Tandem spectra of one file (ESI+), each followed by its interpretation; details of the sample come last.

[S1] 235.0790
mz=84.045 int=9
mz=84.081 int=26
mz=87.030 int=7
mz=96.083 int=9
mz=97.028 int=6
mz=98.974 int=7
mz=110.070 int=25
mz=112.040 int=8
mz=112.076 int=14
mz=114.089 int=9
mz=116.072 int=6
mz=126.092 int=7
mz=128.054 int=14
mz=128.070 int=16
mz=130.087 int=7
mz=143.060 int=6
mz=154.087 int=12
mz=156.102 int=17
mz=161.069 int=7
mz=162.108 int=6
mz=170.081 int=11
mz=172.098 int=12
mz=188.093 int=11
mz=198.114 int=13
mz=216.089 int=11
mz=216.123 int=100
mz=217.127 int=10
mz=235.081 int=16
Low-mass fragments fit 116.072 C5H10NO2+, 96.083 C6H10N+, 84.081 C5H10N+, 84.045 C4H6NO+. Possible markers: 84.081 (lysine or pipecolate immonium). Retention time: 20 s.

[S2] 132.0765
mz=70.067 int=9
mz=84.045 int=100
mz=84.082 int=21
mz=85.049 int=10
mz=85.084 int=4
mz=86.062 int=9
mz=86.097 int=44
Ion formula probably C4H10N3O2+. Retention time: 21 s.

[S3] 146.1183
mz=60.084 int=2
mz=70.066 int=2
mz=72.083 int=4 [C4H10N+ (loss of C3H6O2)]
mz=82.066 int=16 [C5H8N+ (loss of C2H8O2)]
mz=84.045 int=9 [C4H6NO+ (loss of C3H10O)]
mz=84.083 int=4
mz=86.061 int=3
mz=86.096 int=14 [C5H12N+ (loss of C2H4O2)]
mz=87.045 int=100 [C4H7O2+ (loss of C3H9N)]
mz=98.098 int=2
mz=100.076 int=16 [C5H10NO+ (loss of C2H6O)]
mz=113.030 int=2
mz=115.006 int=2
mz=146.118 int=46 [precursor]
[M]+ of C7H16NO2; best candidate, uncertain: Acetylcholine, CC(=O)OCC[N+](C)(C)C. Estimated probability 0.54. Retention time: 17 s.
Possible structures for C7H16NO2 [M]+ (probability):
  0.54 Acetylcholine, CC(=O)OCC[N+](C)(C)C
  0.09 Deoxycarnitine, C[N+](C)(C)CCCC(=O)O
  0.37 something else

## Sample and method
Species: Homo sapiens
MS platform: impact
Run details: material: feces; extract: methanol-water (1:1); method: C18 reverse phase, positive ESI, Bruker Maxis Impact; clinical group: healthy
Study: SEED Grants - - Fecal
MassIVE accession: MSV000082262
